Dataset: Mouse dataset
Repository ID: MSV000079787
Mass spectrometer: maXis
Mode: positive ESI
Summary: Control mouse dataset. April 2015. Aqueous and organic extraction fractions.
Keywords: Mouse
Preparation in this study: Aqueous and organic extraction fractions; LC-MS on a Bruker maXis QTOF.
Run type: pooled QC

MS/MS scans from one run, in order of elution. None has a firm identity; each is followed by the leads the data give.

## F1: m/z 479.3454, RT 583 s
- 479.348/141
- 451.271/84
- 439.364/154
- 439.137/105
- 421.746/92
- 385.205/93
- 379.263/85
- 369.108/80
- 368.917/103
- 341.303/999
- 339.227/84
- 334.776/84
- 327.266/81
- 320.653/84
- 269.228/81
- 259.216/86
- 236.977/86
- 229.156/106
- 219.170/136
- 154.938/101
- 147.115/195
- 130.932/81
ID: Ranked ion formulas (unconfirmed): C27H47N2O5+ 0.11.

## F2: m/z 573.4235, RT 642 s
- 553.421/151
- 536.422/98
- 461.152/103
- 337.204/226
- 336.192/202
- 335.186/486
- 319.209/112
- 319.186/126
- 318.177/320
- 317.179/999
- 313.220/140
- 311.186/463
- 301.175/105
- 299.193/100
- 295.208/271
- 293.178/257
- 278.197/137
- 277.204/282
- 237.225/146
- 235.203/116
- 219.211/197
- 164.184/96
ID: Not annotated.

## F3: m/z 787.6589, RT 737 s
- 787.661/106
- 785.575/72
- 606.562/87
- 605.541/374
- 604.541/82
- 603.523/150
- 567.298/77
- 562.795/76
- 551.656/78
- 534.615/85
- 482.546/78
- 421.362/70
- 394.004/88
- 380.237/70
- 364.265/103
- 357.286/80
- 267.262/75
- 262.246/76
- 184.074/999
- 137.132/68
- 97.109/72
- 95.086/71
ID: Low-mass fragments fit 137.132 C10H17+, 95.086 C7H11+.

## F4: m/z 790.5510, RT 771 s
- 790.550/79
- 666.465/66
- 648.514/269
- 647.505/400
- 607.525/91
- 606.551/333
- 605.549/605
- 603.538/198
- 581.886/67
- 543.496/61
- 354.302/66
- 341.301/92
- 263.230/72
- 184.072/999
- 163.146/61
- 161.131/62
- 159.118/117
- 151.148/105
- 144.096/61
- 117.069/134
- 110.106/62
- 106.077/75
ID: Low-mass fragments fit 151.148 C11H19+.

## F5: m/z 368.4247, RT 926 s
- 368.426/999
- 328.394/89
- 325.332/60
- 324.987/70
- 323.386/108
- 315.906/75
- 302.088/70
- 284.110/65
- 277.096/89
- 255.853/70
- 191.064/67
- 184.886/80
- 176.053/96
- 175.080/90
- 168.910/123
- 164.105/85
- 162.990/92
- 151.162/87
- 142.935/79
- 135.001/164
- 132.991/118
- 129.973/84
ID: Ion formula probably C25H54N+.
